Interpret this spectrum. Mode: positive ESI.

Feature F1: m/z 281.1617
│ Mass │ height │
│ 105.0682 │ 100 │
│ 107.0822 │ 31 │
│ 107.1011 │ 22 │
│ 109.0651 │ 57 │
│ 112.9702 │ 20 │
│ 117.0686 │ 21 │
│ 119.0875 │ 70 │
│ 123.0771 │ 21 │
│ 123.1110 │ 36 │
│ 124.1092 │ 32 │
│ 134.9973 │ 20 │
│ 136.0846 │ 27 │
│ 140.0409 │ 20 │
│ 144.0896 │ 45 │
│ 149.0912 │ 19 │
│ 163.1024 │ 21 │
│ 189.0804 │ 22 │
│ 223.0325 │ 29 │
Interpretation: By mass alone: 109.0651 C7H9O+. Formula: undetermined. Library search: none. tR 22.5 min.

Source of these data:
Listed for the study as a whole: rat, mouse
Mass spectrometer: 6530 QTOF/MS
Preparation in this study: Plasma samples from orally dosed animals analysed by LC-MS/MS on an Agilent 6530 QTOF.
Sample: material: plasma; time: 1 h
Data set: sildenafil oral dosing in vivo data at rat, mouse
